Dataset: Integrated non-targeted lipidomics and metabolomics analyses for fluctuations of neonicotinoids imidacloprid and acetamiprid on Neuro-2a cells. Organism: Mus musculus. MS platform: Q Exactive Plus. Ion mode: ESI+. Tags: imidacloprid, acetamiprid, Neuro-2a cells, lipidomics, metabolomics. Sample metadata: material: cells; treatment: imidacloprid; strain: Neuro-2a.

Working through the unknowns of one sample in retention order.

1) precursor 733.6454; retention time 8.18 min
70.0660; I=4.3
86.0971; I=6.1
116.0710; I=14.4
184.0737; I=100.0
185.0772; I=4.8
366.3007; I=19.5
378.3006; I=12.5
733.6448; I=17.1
By mass alone: 116.0710 C5H10NO2+, 86.0971 C5H12N+.

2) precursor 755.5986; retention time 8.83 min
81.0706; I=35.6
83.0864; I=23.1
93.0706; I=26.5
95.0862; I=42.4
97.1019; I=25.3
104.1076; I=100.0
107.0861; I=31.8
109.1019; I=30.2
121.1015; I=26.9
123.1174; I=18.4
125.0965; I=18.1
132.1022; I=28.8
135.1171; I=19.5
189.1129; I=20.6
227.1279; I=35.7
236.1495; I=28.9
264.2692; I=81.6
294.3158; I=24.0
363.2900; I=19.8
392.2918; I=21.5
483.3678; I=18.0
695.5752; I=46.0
By mass alone: 135.1171 C10H15+, 121.1015 C9H13+, 109.1019 C8H13+, 107.0861 C8H11+, 104.1076 C5H14NO+, 97.1019 C7H13+, 95.0862 C7H11+, 93.0706 C7H9+, 83.0864 C6H11+, 81.0706 C6H9+.

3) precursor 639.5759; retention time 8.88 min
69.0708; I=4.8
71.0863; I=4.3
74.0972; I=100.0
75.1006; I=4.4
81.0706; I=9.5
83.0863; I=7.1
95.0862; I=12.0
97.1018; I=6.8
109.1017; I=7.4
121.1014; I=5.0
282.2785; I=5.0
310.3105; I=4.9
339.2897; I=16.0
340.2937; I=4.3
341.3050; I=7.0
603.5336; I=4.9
Ion formula probably C39H76NO5+. The selected precursor is its M+1 isotope peak. Confidence 0.63.

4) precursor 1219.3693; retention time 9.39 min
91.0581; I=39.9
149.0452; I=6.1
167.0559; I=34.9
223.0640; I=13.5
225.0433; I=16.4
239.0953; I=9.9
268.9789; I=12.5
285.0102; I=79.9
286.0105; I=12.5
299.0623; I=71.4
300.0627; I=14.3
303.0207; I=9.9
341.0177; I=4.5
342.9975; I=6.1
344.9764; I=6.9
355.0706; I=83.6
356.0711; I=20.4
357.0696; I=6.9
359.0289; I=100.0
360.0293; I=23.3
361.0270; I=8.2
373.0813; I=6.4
Reads as siloxane background ion. Confidence 0.95.

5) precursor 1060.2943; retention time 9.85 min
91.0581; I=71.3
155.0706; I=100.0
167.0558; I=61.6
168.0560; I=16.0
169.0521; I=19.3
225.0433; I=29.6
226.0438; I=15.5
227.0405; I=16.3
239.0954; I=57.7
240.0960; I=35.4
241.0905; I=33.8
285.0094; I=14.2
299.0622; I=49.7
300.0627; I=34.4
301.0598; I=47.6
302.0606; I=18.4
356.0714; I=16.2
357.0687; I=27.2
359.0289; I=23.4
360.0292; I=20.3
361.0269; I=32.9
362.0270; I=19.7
By mass alone: 168.0560 C10H6N3+.

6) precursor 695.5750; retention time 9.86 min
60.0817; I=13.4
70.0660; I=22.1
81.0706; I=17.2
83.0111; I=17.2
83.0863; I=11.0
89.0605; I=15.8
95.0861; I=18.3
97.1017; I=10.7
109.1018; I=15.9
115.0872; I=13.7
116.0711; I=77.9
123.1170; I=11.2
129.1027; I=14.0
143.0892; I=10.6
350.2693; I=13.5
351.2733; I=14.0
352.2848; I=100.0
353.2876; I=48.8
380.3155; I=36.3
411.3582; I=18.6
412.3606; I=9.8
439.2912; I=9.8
By mass alone: 116.0711 C5H10NO2+, 115.0872 C5H11N2O+, 109.1018 C8H13+, 97.1017 C7H13+, 95.0861 C7H11+, 89.0605 C4H9O2+, 83.0863 C6H11+, 81.0706 C6H9+, 70.0660 C4H8N+, 60.0817 C3H10N+.

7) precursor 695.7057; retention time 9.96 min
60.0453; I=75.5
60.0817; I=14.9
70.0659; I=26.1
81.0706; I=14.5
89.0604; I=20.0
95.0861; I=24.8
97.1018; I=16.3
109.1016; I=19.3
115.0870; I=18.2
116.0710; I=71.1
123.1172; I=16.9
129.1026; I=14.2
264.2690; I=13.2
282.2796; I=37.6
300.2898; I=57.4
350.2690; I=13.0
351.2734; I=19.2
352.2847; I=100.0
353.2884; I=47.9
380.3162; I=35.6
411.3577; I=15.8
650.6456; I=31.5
By mass alone: 116.0710 C5H10NO2+, 115.0870 C5H11N2O+, 109.1016 C8H13+, 97.1018 C7H13+, 95.0861 C7H11+, 89.0604 C4H9O2+, 81.0706 C6H9+, 70.0659 C4H8N+, 60.0817 C3H10N+, 60.0453 C2H6NO+.

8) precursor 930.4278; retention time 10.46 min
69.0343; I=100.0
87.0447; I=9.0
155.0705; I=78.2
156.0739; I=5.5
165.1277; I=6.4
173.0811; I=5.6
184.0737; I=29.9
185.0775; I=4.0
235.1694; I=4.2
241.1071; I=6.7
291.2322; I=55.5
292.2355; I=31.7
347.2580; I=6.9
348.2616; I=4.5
By mass alone: 87.0447 C4H7O2+, 69.0343 C4H5O+.

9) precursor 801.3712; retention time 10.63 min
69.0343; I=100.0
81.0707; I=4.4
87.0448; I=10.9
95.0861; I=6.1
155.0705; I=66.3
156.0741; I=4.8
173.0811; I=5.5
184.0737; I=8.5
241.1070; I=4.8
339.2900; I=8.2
By mass alone: 95.0861 C7H11+, 87.0448 C4H7O2+, 69.0343 C4H5O+.

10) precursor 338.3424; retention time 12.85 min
57.0708; I=40.5 C4H9+
69.0707; I=52.5 C5H9+
71.0864; I=36.9 C5H11+
81.0706; I=46.7 C6H9+
83.0863; I=88.1 C6H11+
85.1020; I=27.2 C6H13+
95.0862; I=59.3 C7H11+
97.0654; I=23.4 C6H9O+
97.1018; I=100.0 C7H13+
100.0763; I=33.9 C5H10NO+
109.1017; I=44.1 C8H13+
111.0809; I=30.5 C7H11O+
111.1173; I=54.4 C8H15+
114.0918; I=40.7 C6H12NO+
121.1016; I=38.6 C9H13+
123.1172; I=27.0
125.0964; I=27.1 C8H13O+
128.1074; I=27.9 C7H14NO+
135.1171; I=51.5 C10H15+
149.1327; I=40.4 C11H17+ (loss of C11H27NO)
303.3051; I=29.5 C22H39+ (loss of H2O + NH3)
338.3422; I=30.6 C22H44NO+ (precursor)
Likely formula C22H43NO ([M+H]+, ion C22H44NO+). Class: Fatty Acyls. Confidence 0.88.

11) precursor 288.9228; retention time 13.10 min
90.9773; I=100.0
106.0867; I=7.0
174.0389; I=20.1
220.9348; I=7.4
Reads as inorganic or metal-containing ion. Confidence 0.80.

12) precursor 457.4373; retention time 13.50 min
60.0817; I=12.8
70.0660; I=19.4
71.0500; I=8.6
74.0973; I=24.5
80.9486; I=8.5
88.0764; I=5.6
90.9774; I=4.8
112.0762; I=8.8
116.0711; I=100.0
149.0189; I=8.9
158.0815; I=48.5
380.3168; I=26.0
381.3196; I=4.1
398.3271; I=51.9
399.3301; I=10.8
By mass alone: 116.0711 C5H10NO2+, 112.0762 C6H10NO+, 88.0764 C4H10NO+, 74.0973 C4H12N+, 71.0500 C4H7O+, 70.0660 C4H8N+, 60.0817 C3H10N+.

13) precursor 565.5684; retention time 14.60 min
80.9486; I=7.0
89.0605; I=21.5
90.9775; I=6.7
95.0861; I=5.0 C7H11+
96.9225; I=4.4
98.1067; I=4.7
105.0704; I=5.5 C8H9+
133.0863; I=14.2
149.0188; I=9.6
281.2956; I=21.0 C18H37N2+
282.2795; I=100.0 C18H36NO+
283.2831; I=11.9
299.3063; I=12.9 C18H39N2O+
309.3269; I=20.1 C20H41N2+
310.3106; I=92.3 C20H40NO+
311.3142; I=14.1
327.3373; I=11.4 C20H43N2O+
[M+H]+ of C36H72N2O2; probably N-[2-(hexadecanoylamino)ethyl]octadecanamide, CCCCCCCCCCCCCCCCCC(=O)NCCNC(=O)CCCCCCCCCCCCCCC or a near isomer. Confidence 0.71.
Candidates for C36H72N2O2 [M+H]+, with the chance of each: N-[2-(hexadecanoylamino)ethyl]octadecanamide, CCCCCCCCCCCCCCCCCC(=O)NCCNC(=O)CCCCCCCCCCCCCCC, p=0.71; other, p=0.29

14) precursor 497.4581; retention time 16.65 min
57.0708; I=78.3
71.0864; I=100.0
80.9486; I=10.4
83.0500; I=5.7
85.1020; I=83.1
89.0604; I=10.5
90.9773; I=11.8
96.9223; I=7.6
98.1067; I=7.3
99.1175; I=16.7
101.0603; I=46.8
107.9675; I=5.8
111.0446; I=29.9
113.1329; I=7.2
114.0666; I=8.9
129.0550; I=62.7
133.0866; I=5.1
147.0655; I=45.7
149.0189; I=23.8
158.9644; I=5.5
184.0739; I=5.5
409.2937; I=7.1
Candidate ion formulas, none certain: C31H61O4+ (71% of fragment height). Top candidate: [M+H]+ of C31H60O4. If C31H61O4+: peaks explained: 147.0655 C6H11O4+, 129.0550 C6H9O3+, 113.1329 C8H17+, 111.0446 C6H7O2+, 101.0603 C5H9O2+, 99.1175 C7H15+, 85.1020 C6H13+, 83.0500 C5H7O+, 71.0864 C5H11+, 57.0708 C4H9+.

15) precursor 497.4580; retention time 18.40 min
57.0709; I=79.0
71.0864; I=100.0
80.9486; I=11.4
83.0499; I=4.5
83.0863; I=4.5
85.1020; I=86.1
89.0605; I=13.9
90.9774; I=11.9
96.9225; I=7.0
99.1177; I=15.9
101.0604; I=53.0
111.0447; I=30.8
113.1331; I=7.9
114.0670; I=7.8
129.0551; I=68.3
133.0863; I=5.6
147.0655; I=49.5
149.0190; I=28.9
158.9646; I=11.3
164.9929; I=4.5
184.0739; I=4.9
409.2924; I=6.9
Candidate ion formulas, none certain: C31H61O4+ (74% of fragment height). Top candidate: [M+H]+ of C31H60O4. If C31H61O4+: main product ions: 147.0655 C6H11O4+, 129.0551 C6H9O3+, 113.1331 C8H17+, 111.0447 C6H7O2+, 101.0604 C5H9O2+, 99.1177 C7H15+, 85.1020 C6H13+, 83.0863 C6H11+, 83.0499 C5H7O+, 71.0864 C5H11+, 57.0709 C4H9+.

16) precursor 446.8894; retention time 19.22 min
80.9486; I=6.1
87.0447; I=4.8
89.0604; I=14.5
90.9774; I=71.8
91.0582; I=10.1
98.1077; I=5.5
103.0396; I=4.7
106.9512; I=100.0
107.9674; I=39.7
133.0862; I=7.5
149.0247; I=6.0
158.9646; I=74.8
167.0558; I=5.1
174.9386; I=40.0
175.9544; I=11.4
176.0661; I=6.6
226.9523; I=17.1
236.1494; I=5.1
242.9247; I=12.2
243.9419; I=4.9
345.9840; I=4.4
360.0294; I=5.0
Reads as inorganic or metal-containing ion. Confidence 0.80.

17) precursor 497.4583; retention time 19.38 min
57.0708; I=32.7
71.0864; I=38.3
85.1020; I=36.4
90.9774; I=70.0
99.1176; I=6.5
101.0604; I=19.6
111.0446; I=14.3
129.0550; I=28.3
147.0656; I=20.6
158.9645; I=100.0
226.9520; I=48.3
By mass alone: 111.0446 C6H7O2+, 101.0604 C5H9O2+, 99.1176 C7H15+, 85.1020 C6H13+, 71.0864 C5H11+, 57.0708 C4H9+.

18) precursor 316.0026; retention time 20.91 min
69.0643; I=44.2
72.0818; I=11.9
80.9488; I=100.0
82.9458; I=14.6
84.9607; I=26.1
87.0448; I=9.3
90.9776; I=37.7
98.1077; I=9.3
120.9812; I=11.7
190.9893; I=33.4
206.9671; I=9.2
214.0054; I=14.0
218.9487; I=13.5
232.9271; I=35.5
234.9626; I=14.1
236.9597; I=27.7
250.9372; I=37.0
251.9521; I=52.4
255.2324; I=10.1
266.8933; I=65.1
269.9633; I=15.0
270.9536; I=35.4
Reads as inorganic or metal-containing ion. Confidence 0.65.

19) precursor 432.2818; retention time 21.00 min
68.0429; I=16.3
80.9488; I=13.6
82.9456; I=5.4
85.0658; I=4.2 C5H9O+
87.0447; I=5.4 C4H7O2+
89.0605; I=100.0 C4H9O2+
90.9774; I=17.5
91.0580; I=6.1
98.1066; I=6.7
107.0706; I=6.3 C4H11O3+
107.9674; I=5.7
130.0868; I=4.8
133.0864; I=65.5 C6H13O3+
164.9205; I=9.8
177.1131; I=10.1 C8H17O4+
232.9286; I=6.1
250.9385; I=8.5
[M+NH4]+ of C18H38O10; probably Nonaethylene glycol, OCCOCCOCCOCCOCCOCCOCCOCCOCCO or a near isomer. Class: Organooxygen compounds. Confidence 0.82.
Candidates for C18H38O10 [M+NH4]+, with the chance of each: Nonaethylene glycol, OCCOCCOCCOCCOCCOCCOCCOCCOCCO, p=0.41; other, p=0.59
